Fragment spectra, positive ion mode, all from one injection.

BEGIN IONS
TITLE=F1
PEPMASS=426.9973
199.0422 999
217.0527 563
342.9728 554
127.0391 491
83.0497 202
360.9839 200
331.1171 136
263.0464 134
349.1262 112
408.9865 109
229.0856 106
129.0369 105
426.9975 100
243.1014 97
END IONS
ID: Small ions: 127.0391 C6H7O3+, 83.0497 C5H7O+. No confident formula. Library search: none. RT = 272 s

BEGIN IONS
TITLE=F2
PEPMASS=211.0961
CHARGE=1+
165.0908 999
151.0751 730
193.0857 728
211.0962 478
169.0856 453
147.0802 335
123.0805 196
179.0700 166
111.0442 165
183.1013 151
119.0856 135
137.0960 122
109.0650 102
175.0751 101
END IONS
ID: C11H15O4+; most likely C11H14O4 as [M+H]+. No structure assigned. (p = 0.81). RT = 264 s.
Assigned peaks: 109.0650 C7H9O+ (C4H6O3 lost); 111.0442 C6H7O2+ (C5H8O2 lost); 119.0856 C9H11+ (C2H4O4 lost); 123.0805 C8H11O+ (C3H4O3 lost); 137.0960 C9H13O+ (C2H2O3 lost); 147.0802 C10H11O+ (CH2O2 + H2O lost); 151.0751 C9H11O2+ (C2H4O2 lost); 165.0908 C10H13O2+ (CH2O2 lost); 169.0856 C9H13O3+ (C2H2O lost); 175.0751 C11H11O2+ (2 H2O lost); 179.0700 C10H11O3+ (CH4O lost); 183.1013 C10H15O3+ (CO lost); 193.0857 C11H13O3+ (H2O lost); 211.0962 C11H15O4+ precursor

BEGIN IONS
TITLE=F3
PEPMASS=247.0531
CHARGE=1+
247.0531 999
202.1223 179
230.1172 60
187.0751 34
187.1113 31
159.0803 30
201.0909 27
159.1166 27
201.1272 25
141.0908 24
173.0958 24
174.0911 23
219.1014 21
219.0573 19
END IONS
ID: Small ions: 159.0803 C11H11O+. No confident formula. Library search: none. RT = 256 s

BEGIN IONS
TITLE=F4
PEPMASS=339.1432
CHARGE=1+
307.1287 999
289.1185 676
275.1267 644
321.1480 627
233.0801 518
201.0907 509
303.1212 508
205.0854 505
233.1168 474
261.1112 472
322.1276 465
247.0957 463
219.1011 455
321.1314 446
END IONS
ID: C17H23O7+; most likely C17H22O7 as [M+H]+. No structure assigned. RT = 217 s

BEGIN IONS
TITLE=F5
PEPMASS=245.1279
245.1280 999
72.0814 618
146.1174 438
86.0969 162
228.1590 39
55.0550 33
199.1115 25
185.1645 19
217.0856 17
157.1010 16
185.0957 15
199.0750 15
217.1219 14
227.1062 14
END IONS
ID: Best ion formula, uncertain: C14H17N2O2+. (p = 0.67). RT = 206 s.
Assigned peaks: 55.0550 C4H7+ (C10H10N2O2 lost); 72.0814 C4H10N+ (C10H7NO2 lost); 86.0969 C5H12N+ (C9H5NO2 lost); 245.1280 C14H17N2O2+ precursor

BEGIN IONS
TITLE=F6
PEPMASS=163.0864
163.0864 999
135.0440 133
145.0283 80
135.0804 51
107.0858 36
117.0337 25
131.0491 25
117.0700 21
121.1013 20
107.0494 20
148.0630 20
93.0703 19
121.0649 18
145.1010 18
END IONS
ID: Best ion formula, uncertain: C9H11N2O+. RT = 292 s

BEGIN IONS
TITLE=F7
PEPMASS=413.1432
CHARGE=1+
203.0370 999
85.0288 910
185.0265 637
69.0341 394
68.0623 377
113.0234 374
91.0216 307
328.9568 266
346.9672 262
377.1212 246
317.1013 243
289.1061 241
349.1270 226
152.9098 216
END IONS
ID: Small ions: 113.0234 C5H5O3+, 85.0288 C4H5O2+, 69.0341 C4H5O+. No confident formula. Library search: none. RT = 218 s

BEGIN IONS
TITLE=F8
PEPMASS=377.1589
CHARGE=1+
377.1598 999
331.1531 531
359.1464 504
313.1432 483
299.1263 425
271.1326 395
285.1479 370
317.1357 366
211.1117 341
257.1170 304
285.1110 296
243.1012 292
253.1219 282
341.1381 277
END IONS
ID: C20H25O7+; most likely C20H24O7 as [M+H]+. No structure assigned. (p = 0.75). RT = 286 s.
Assigned peaks: 211.1117 C15H15O+ (C5H10O6 lost); 243.1012 C15H15O3+ (C5H10O4 lost); 253.1219 C17H17O2+ (C3H8O5 lost); 257.1170 C16H17O3+ (C4H8O4 lost); 271.1326 C17H19O3+ (C3H6O4 lost); 313.1432 C19H21O4+ (CH2O2 + H2O lost); 341.1381 C20H21O5+ (2 H2O lost); 377.1598 C20H25O7+ precursor

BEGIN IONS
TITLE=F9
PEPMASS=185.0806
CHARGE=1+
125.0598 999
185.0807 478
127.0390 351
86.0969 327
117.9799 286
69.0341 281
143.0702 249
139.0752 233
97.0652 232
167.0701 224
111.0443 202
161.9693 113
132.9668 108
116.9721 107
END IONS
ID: Precursor loses H2O to 167.0701, C2H2O to 143.0702, CH2O2 to 139.0752, C2H4O2 to 125.0598. Small ions: 143.0702 C7H11O3+, 127.0390 C6H7O3+, 125.0598 C7H9O2+, 111.0443 C6H7O2+, 97.0652 C6H9O+. No confident formula. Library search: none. RT = 165 s

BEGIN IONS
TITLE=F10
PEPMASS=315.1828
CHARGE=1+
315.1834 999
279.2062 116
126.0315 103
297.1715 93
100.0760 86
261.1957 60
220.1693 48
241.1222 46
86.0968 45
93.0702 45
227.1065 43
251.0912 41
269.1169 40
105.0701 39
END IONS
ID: Precursor loses HCl to 279.2062. Small ions: 105.0701 C8H9+, 100.0760 C5H10NO+, 93.0702 C7H9+, 86.0968 C5H12N+. Possible markers: 86.0968 (leucine or isoleucine immonium). No confident formula. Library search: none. RT = 199 s

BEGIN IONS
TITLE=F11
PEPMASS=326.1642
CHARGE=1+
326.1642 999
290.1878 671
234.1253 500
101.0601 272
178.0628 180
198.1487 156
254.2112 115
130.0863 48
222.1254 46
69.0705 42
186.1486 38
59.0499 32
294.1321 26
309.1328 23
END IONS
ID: Precursor loses HCl to 290.1878. Small ions: 130.0863 C6H12NO2+, 101.0601 C5H9O2+, 69.0705 C5H9+. No confident formula. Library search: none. RT = 333 s

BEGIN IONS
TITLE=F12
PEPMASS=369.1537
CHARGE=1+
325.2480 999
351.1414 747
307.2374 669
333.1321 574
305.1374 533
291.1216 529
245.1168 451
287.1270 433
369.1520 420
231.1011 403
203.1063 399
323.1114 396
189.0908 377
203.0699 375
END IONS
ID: Best ion formula, uncertain: C18H25O8+. RT = 253 s

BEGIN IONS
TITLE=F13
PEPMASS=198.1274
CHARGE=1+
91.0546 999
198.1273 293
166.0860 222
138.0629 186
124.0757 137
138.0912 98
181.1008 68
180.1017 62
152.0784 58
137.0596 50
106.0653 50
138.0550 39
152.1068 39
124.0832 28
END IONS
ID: Best ion formula, uncertain: C14H16N+. This spectrum alone may not be enough to confirm it. (p = 0.75). RT = 221 s.
Assigned peaks: 91.0546 C7H7+ (C7H9N lost); 106.0653 C7H8N+ (C7H8 lost); 181.1008 C14H13+ (NH3 lost); 198.1273 C14H16N+ precursor

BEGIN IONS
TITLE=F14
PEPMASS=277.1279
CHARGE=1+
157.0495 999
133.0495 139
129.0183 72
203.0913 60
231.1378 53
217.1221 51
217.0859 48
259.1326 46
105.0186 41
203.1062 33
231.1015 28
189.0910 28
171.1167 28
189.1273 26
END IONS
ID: Likely Triethyl citrate, CCOC(=O)CC(O)(CC(=O)OCC)C(=O)OCC or a close isomer (C12H20O7, [M+H]+). (p = 0.76). RT = 363 s.
Assigned peaks: 105.0186 C3H5O4+ (C9H16O3 lost); 129.0183 C5H5O4+ (C7H16O3 lost); 133.0495 C5H9O4+ (C7H12O3 lost); 157.0495 C7H9O4+ (C5H12O3 lost); 203.0913 C9H15O5+ (C3H6O2 lost)
Chance of each structure for C12H20O7 [M+H]+: Triethyl citrate, CCOC(=O)CC(O)(CC(=O)OCC)C(=O)OCC (0.29); diethyl 3-hydroxy-3-(2-methoxyacetyl)pentanedioate, CCOC(=O)CC(O)(CC(=O)OCC)C(=O)COC (0.03); none of these (0.68)

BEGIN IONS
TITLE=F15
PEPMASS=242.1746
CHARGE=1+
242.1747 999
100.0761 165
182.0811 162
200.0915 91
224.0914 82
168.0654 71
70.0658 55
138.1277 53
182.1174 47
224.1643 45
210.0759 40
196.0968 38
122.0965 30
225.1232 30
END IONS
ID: Best ion formula, uncertain: C13H24NO3+. RT = 165 s

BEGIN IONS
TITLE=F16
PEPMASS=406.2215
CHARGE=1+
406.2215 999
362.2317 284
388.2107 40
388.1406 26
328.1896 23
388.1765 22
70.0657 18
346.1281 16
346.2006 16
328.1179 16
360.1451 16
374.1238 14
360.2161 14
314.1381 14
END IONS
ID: Best ion formula, uncertain: C22H32NO6+. RT = 214 s

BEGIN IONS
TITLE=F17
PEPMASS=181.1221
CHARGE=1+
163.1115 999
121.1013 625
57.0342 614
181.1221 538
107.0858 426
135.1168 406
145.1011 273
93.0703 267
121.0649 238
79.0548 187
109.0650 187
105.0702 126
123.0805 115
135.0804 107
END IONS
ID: Likely Dihydroactinidiolide, CC1(C)CCCC2(C)OC(=O)C=C12 (C11H16O2, [M+H]+). (p = 0.79). RT = 326 s.
Assigned peaks: 57.0342 C3H5O+ (C8H12O lost); 79.0548 C6H7+ (C5H10O2 lost); 93.0703 C7H9+ (C4H8O2 lost); 105.0702 C8H9+ (C3H8O2 lost); 107.0858 C8H11+ (C3H6O2 lost); 109.0650 C7H9O+ (C4H8O lost); 121.0649 C8H9O+ (C3H8O lost); 121.1013 C9H13+ (C2H4O2 lost); 123.0805 C8H11O+ (C3H6O lost); 135.0804 C9H11O+ (C2H6O lost); 135.1168 C10H15+ (CH2O2 lost); 145.1011 C11H13+ (2 H2O lost); 163.1115 C11H15O+ (H2O lost); 181.1221 C11H17O2+ precursor
Chance of each structure for C11H16O2 [M+H]+: Dihydroactinidiolide, CC1(C)CCCC2(C)OC(=O)C=C12 (0.79); none of these (0.21)

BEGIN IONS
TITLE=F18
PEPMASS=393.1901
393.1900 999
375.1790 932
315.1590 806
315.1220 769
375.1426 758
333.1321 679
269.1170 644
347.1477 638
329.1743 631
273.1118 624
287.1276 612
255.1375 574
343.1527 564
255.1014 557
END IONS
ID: C21H29O7+; most likely C21H28O7 as [M+H]+. No structure assigned. RT = 357 s

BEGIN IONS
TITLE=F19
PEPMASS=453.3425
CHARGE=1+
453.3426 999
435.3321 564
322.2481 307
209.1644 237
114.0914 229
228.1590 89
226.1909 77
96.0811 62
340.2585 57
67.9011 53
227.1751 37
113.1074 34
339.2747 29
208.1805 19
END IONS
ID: The ion is C24H45N4O4+. RT = 208 s

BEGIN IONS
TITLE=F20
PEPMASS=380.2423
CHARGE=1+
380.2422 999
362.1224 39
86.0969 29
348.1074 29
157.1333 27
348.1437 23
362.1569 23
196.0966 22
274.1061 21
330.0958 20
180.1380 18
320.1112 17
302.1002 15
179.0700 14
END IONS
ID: Best ion formula, uncertain: C21H34NO5+. Another ion of the same compound would help confirm this. RT = 213 s

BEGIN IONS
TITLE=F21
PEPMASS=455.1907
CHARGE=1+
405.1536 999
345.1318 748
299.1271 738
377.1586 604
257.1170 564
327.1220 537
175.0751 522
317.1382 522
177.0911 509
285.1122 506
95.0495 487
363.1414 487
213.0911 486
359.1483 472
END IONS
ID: Best ion formula, uncertain: C22H31O10+. (p = 0.82). RT = 357 s.
Assigned peaks: 95.0495 C6H7O+; 175.0751 C11H11O2+; 177.0911 C11H13O2+; 213.0911 C14H13O2+; 257.1170 C16H17O3+ (C6H14O7 lost); 317.1382 C18H21O5+ (C4H10O5 lost)

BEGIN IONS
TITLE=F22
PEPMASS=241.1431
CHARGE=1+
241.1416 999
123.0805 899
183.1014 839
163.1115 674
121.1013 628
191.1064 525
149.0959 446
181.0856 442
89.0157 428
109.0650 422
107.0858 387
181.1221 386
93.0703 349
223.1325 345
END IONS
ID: Precursor loses H2O to 223.1325, C2H4O2 to 181.1221. Small ions: 149.0959 C10H13O+, 123.0805 C8H11O+, 121.1013 C9H13+, 109.0650 C7H9O+, 107.0858 C8H11+, 93.0703 C7H9+. No confident formula. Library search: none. RT = 425 s

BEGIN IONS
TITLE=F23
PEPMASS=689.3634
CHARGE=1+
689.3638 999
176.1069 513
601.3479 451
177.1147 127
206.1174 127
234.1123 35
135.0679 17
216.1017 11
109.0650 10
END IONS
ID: Tentative formulas, best first: C36H53N2O11+ (95% of fragment height). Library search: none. RT = 315 s

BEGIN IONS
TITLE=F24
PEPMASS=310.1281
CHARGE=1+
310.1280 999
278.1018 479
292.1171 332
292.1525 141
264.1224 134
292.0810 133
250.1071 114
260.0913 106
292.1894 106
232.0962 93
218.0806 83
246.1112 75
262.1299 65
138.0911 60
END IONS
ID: C15H20NO6+; most likely C15H19NO6 as [M+H]+. No structure assigned. RT = 169 s

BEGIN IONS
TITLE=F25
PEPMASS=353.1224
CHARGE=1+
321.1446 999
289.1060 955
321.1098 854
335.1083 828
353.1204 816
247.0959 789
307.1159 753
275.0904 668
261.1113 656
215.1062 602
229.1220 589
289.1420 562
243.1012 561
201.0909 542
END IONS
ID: The ion is C17H21O8+. (p = 0.99). RT = 222 s.
Assigned peaks: 201.0909 C13H13O2+ (C4H8O6 lost); 215.1062 C14H15O2+ (C3H6O6 lost); 229.1220 C15H17O2+ (C2H4O6 lost); 243.1012 C15H15O3+ (C2H6O5 lost); 353.1204 C17H21O8+ precursor

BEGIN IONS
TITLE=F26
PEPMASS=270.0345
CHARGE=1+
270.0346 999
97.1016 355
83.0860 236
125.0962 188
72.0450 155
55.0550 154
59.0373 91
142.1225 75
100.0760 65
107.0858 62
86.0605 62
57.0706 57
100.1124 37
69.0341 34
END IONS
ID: Tentative formulas, best first: C12H13ClNO2S+ (58% of fragment height); C11H13NO3PS+ (61% of fragment height). Top candidate: [M+H]+ of C12H12ClNO2S. Assuming C12H13ClNO2S+: main product ions: 107.0858 C8H11+, 100.0760 C5H10NO+, 86.0605 C4H8NO+, 83.0860 C6H11+, 72.0450 C3H6NO+, 69.0341 C4H5O+, 57.0706 C4H9+, 55.0550 C4H7+. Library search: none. RT = 414 s

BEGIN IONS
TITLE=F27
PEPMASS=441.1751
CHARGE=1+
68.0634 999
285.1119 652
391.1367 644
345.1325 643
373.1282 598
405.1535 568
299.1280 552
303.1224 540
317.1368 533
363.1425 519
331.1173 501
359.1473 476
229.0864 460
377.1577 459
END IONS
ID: Best ion formula, uncertain: C21H29O10+. (p = 0.82). RT = 288 s.
Assigned peaks: 229.0864 C14H13O3+; 299.1280 C18H19O4+ (C3H10O6 lost); 303.1224 C17H19O5+ (C4H10O5 lost); 331.1173 C18H19O6+ (C3H10O4 lost); 373.1282 C20H21O7+ (CH8O3 lost)

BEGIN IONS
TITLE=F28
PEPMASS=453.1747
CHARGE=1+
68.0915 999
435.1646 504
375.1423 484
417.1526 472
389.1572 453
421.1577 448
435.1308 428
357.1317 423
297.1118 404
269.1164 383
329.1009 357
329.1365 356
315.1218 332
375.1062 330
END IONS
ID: The ion is C22H29O10+. A better scan would help confirm this. RT = 267 s

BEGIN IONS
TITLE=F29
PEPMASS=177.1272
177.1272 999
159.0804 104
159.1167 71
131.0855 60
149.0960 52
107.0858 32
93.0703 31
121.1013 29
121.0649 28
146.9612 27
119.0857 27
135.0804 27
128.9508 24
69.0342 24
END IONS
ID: The ion is C12H17O+. (p = 1.00). RT = 419 s.
Assigned peaks: 69.0342 C4H5O+ (C8H12 lost); 93.0703 C7H9+ (C5H8O lost); 107.0858 C8H11+ (C4H6O lost); 119.0857 C9H11+ (C3H6O lost); 121.0649 C8H9O+ (C4H8 lost); 121.1013 C9H13+ (C3H4O lost); 131.0855 C10H11+ (C2H6O lost); 135.0804 C9H11O+ (C3H6 lost); 149.0960 C10H13O+ (C2H4 lost); 159.1167 C12H15+ (H2O lost); 177.1272 C12H17O+ precursor

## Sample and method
Source given for the study: environmental samples
Sample metadata: material: marine dissolved organic matter, PPL extract; extract: PPL solid-phase extraction; method: laboratory 9
Data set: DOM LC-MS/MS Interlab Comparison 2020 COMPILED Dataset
